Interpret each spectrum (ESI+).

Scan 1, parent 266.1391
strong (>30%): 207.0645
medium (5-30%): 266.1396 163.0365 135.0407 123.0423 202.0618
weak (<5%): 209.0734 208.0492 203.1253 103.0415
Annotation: Tentative composition C14H20NO4+. A better scan would help confirm this. Estimated probability 0.77. Retention 1.0 min.
Peak formulas, by exact mass: m/z 123.0423 C7H7O2+ (loss of C7H13NO2); m/z 207.0645 C11H11O4+ (loss of C3H9N); m/z 266.1396 C14H20NO4+ (precursor)

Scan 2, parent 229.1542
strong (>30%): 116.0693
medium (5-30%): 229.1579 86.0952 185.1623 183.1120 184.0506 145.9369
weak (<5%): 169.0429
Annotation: [M+H]+ of C11H20N2O3; a weak lead is H-Ile-Pro-OH, CCC(C)C(N)C(=O)N1CCCC1C(=O)O or something close to it. Estimated probability 0.52. Retention 1.0 min.
Peak formulas, by exact mass: m/z 86.0952 C5H12N+ (loss of C6H9NO3); m/z 116.0693 C5H10NO2+ (loss of C6H11NO); m/z 183.1120 C9H15N2O2+ (loss of C2H6O)
Possible structures for C11H20N2O3 [M+H]+ (probability): H-Ile-Pro-OH, CCC(C)C(N)C(=O)N1CCCC1C(=O)O: 0.36; Leucylproline, CC(C)CC(N)C(=O)N1CCCC1C(=O)O: 0.06; other: 0.58

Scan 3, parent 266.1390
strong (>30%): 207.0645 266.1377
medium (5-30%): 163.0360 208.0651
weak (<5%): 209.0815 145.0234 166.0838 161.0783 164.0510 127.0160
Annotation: Tentative composition C14H20NO4+. A better scan would help confirm this. Estimated probability 0.77. Retention 1.0 min.
Peak formulas, by exact mass: m/z 207.0645 C11H11O4+ (loss of C3H9N); m/z 266.1377 C14H20NO4+ (precursor)

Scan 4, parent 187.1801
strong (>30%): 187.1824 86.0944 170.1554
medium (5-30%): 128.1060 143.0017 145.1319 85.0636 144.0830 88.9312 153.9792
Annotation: Losses from the precursor: C3H6 to 145.1319, C3H9N to 128.1060. Retention 1.0 min.

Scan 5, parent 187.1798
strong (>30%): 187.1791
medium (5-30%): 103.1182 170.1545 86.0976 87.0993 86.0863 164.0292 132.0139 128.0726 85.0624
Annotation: Ion C10H23N2O+, likely [M+H]+ of C10H22N2O; structure open. Retention 1.0 min.

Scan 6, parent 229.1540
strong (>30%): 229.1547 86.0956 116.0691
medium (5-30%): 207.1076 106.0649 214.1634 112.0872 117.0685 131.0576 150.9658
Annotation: Fragments with one fitting formula: 116.0691 C5H10NO2+, 86.0956 C5H12N+. Retention 1.0 min.

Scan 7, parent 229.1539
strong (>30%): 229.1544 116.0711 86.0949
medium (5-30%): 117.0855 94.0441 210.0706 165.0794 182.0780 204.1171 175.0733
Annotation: Composition C11H21N2O3+; not identified further. A better scan would help confirm this. Retention 1.0 min.

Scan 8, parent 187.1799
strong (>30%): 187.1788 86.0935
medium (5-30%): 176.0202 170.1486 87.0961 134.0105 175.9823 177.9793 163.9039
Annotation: Ion C10H23N2O+, likely [M+H]+ of C10H22N2O; structure open. Retention 1.0 min.

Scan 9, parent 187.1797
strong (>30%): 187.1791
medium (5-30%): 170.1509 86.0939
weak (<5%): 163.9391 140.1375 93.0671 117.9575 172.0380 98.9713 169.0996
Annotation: Composition C10H23N2O+; not identified further. A better scan would help confirm this. Retention 1.0 min.

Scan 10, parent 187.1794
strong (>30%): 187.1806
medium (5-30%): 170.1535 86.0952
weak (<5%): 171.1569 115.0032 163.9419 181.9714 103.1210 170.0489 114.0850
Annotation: Ion C10H23N2O+, likely [M+H]+ of C10H22N2O; structure open. Estimated probability 0.82. Retention 1.0 min.
Peak formulas, by exact mass: m/z 86.0952 C5H12N+ (loss of C5H11NO); m/z 170.1535 C10H20NO+ (loss of NH3); m/z 187.1806 C10H23N2O+ (precursor)
Possible structures for C10H22N2O [M+H]+ (probability): N-(3-aminopropyl)heptanamide, CCCCCCC(=O)NCCCN (in silico): 0.05; C5:0 Cadaverine, CCCCC(=O)NCCCCCN (in silico): 0.04; putrescine-C6:0, CCCCCC(=O)NCCCCN (in silico): 0.04; other: 0.87

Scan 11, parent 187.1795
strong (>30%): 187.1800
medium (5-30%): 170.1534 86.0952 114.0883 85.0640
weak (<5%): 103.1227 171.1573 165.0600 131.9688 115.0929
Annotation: Ion C10H23N2O+, likely [M+H]+ of C10H22N2O; structure open. A better scan would help confirm this. Estimated probability 0.93. Retention 1.0 min.
Peak formulas, by exact mass: m/z 85.0640 C5H9O+ (loss of C5H14N2); m/z 86.0952 C5H12N+ (loss of C5H11NO); m/z 103.1227 C5H15N2+ (loss of C5H8O); m/z 170.1534 C10H20NO+ (loss of NH3); m/z 187.1800 C10H23N2O+ (precursor)

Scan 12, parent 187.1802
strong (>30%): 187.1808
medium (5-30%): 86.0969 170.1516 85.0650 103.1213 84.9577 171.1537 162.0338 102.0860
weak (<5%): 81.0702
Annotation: Fragments with one fitting formula: 103.1213 C5H15N2+, 85.0650 C5H9O+. Retention 1.0 min.

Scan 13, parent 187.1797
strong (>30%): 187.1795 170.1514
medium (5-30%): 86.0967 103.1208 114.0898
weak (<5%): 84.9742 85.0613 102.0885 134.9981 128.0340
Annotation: Composition C10H23N2O+; not identified further. A better scan would help confirm this. Retention 1.0 min.

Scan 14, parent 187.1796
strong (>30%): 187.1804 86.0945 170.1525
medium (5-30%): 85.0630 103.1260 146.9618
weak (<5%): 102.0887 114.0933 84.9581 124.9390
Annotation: Composition C10H23N2O+; not identified further. A better scan would help confirm this. Retention 1.1 min.

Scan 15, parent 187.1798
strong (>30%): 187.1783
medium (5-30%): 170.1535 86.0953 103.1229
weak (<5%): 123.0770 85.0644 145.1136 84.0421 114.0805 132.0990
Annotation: Ion C10H23N2O+, likely [M+H]+ of C10H22N2O; structure open. A better scan would help confirm this. Estimated probability 0.93. Retention 1.1 min.
Peak formulas, by exact mass: m/z 85.0644 C5H9O+ (loss of C5H14N2); m/z 86.0953 C5H12N+ (loss of C5H11NO); m/z 103.1229 C5H15N2+ (loss of C5H8O); m/z 170.1535 C10H20NO+ (loss of NH3); m/z 187.1783 C10H23N2O+ (precursor)

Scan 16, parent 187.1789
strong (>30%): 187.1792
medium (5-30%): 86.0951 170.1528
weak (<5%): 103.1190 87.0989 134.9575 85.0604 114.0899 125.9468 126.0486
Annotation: Ion C10H23N2O+, likely [M+H]+ of C10H22N2O; structure open. A better scan would help confirm this. Estimated probability 0.86. Retention 1.1 min.
Peak formulas, by exact mass: m/z 86.0951 C5H12N+ (loss of C5H11NO); m/z 114.0899 C6H12NO+ (loss of C4H11N); m/z 170.1528 C10H20NO+ (loss of NH3); m/z 187.1792 C10H23N2O+ (precursor)

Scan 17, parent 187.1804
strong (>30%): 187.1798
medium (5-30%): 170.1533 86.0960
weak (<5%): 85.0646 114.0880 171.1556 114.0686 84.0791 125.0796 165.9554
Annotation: Ion C10H23N2O+, likely [M+H]+ of C10H22N2O; structure open. A better scan would help confirm this. Estimated probability 0.93. Retention 1.1 min.
Peak formulas, by exact mass: m/z 85.0646 C5H9O+ (loss of C5H14N2); m/z 86.0960 C5H12N+ (loss of C5H11NO); m/z 170.1533 C10H20NO+ (loss of NH3); m/z 187.1798 C10H23N2O+ (precursor)

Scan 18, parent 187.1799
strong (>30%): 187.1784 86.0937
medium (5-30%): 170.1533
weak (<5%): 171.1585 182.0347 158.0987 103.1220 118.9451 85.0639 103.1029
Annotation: Composition C10H23N2O+; not identified further. A better scan would help confirm this. Retention 1.1 min.

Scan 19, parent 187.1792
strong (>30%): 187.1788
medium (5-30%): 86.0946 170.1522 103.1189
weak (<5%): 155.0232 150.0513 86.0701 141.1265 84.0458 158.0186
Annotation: Tentative composition C10H23N2O+. Retention 1.1 min.

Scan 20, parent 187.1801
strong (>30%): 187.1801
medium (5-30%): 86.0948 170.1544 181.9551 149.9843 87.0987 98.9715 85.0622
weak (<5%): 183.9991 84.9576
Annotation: Ion C10H23N2O+, likely [M+H]+ of C10H22N2O; structure open. Retention 1.1 min.

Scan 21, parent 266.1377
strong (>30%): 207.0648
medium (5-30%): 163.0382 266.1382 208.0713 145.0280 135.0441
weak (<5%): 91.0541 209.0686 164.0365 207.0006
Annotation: Tentatively Caffeoylcholine, C[N+](C)(C)CCOC(=O)C=Cc1ccc(O)c(O)c1 (C14H20NO4, [M]+). Estimated probability 0.68. Retention 1.1 min.
Peak formulas, by exact mass: m/z 135.0441 C8H7O2+ (loss of C6H13NO2); m/z 145.0280 C9H5O2+ (loss of C5H15NO2); m/z 163.0382 C9H7O3+ (loss of C5H13NO); m/z 207.0648 C11H11O4+ (loss of C3H9N); m/z 208.0713 C11H12O4+•; m/z 266.1382 C14H20NO4+ (precursor)
Possible structures for C14H20NO4 [M]+ (probability): Caffeoylcholine, C[N+](C)(C)CCOC(=O)C=Cc1ccc(O)c(O)c1: 0.68; other: 0.32

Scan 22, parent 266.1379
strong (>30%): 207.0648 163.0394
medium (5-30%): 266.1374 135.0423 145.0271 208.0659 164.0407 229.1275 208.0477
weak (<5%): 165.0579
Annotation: Ion C14H20NO4+, likely [M]+ of C14H20NO4; structure open. A better scan would help confirm this. Estimated probability 0.82. Retention 1.1 min.
Peak formulas, by exact mass: m/z 135.0423 C8H7O2+ (loss of C6H13NO2); m/z 145.0271 C9H5O2+ (loss of C5H15NO2); m/z 207.0648 C11H11O4+ (loss of C3H9N); m/z 266.1374 C14H20NO4+ (precursor)
Possible structures for C14H20NO4 [M]+ (probability): Caffeoylcholine, C[N+](C)(C)CCOC(=O)C=Cc1ccc(O)c(O)c1: 0.26; other: 0.74

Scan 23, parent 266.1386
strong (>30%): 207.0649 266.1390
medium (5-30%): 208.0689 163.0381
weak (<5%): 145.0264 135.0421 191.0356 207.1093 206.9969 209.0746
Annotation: Tentatively Caffeoylcholine, C[N+](C)(C)CCOC(=O)C=Cc1ccc(O)c(O)c1 (C14H20NO4, [M]+). Class: Cinnamic acids and derivatives. A better scan would help confirm this. Estimated probability 0.65. Retention 1.1 min.
Peak formulas, by exact mass: m/z 145.0264 C9H5O2+ (loss of C5H15NO2); m/z 163.0381 C9H7O3+ (loss of C5H13NO); m/z 207.0649 C11H11O4+ (loss of C3H9N); m/z 266.1390 C14H20NO4+ (precursor)
Possible structures for C14H20NO4 [M]+ (probability): Caffeoylcholine, C[N+](C)(C)CCOC(=O)C=Cc1ccc(O)c(O)c1: 0.65; other: 0.35

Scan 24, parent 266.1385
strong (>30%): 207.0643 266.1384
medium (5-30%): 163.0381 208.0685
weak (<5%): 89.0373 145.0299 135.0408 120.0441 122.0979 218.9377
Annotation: Ion C14H20NO4+, likely [M]+ of C14H20NO4; structure open. Estimated probability 0.87. Retention 1.1 min.
Peak formulas, by exact mass: m/z 163.0381 C9H7O3+ (loss of C5H13NO); m/z 207.0643 C11H11O4+ (loss of C3H9N); m/z 266.1384 C14H20NO4+ (precursor)
Possible structures for C14H20NO4 [M]+ (probability): Caffeoylcholine, C[N+](C)(C)CCOC(=O)C=Cc1ccc(O)c(O)c1: 0.32; other: 0.68

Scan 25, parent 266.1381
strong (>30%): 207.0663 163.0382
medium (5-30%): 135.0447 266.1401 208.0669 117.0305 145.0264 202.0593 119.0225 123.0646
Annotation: Composition C14H20NO4+; not identified further. A better scan would help confirm this. Retention 1.2 min.

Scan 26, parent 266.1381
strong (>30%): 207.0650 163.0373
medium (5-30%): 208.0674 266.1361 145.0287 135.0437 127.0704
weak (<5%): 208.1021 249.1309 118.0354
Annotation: Ion C14H20NO4+, likely [M]+ of C14H20NO4; structure open. A better scan would help confirm this. Estimated probability 0.82. Retention 1.2 min.
Peak formulas, by exact mass: m/z 135.0437 C8H7O2+ (loss of C6H13NO2); m/z 163.0373 C9H7O3+ (loss of C5H13NO); m/z 207.0650 C11H11O4+ (loss of C3H9N); m/z 266.1361 C14H20NO4+ (precursor)
Possible structures for C14H20NO4 [M]+ (probability): Caffeoylcholine, C[N+](C)(C)CCOC(=O)C=Cc1ccc(O)c(O)c1: 0.26; other: 0.74

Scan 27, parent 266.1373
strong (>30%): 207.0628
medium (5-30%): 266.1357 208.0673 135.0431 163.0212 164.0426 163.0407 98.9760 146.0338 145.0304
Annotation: Ion C14H20NO4+, likely [M]+ of C14H20NO4; structure open. A better scan would help confirm this. Estimated probability 0.81. Retention 1.2 min.
Peak formulas, by exact mass: m/z 135.0431 C8H7O2+ (loss of C6H13NO2); m/z 207.0628 C11H11O4+ (loss of C3H9N); m/z 266.1357 C14H20NO4+ (precursor)
Possible structures for C14H20NO4 [M]+ (probability): Caffeoylcholine, C[N+](C)(C)CCOC(=O)C=Cc1ccc(O)c(O)c1: 0.26; other: 0.74

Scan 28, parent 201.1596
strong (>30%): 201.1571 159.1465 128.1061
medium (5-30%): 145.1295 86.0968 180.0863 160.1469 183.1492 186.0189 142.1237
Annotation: Ion C10H21N2O2+, likely [M+H]+ of C10H20N2O2; structure open. Retention 1.3 min.

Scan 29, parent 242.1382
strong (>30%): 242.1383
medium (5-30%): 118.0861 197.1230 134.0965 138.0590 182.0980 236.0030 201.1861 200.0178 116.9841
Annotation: Fragments with one fitting formula: 118.0861 C5H12NO2+. Retention 1.4 min.

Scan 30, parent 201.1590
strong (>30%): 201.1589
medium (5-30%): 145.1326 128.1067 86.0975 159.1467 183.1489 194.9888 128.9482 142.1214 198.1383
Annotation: [M+H]+ of C10H20N2O2; a weak lead is CCC(=O)NCCCCCNC(C)=O or something close to it. The candidate was generated in silico. Retention 1.4 min.

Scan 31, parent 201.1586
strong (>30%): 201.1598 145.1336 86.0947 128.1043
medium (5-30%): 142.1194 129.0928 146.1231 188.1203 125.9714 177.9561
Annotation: Composition C10H21N2O2+; not identified further. A better scan would help confirm this. Some main peaks are unassigned, so the spectrum may be mixed. Retention 1.4 min.

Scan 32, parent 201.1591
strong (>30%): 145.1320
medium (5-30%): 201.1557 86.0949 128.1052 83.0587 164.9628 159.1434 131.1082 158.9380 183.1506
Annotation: Ion C10H21N2O2+, likely [M+H]+ of C10H20N2O2; structure open. Class: Carboxylic acids and derivatives. A better scan would help confirm this. Estimated probability 0.91. Retention 1.4 min.
Peak formulas, by exact mass: m/z 86.0949 C5H12N+ (loss of C5H9NO2); m/z 128.1052 C7H14NO+ (loss of C3H7NO); m/z 145.1320 C7H17N2O+ (loss of C3H4O)
Possible structures for C10H20N2O2 [M+H]+ (probability): CCC(=O)NCCCCCNC(C)=O (in silico): 0.14; other: 0.86

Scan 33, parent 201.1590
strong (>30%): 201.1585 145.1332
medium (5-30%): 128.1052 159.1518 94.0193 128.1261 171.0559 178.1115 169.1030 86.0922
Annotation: Ion C10H21N2O2+, likely [M+H]+ of C10H20N2O2; structure open. Retention 1.4 min.

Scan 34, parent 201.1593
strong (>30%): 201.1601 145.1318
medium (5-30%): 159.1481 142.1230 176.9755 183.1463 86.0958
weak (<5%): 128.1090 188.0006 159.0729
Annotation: Losses from the precursor: C2H2O to 159.1481. Fragments with one fitting formula: 86.0958 C5H12N+. Retention 1.4 min.

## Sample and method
Source: Homo sapiens
Mass spectrometer: maXis
Clinical group: liver cirrhosis
Method: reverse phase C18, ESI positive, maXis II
Extract: methanol-water (1:1)
Material: feces
Data set: twin study
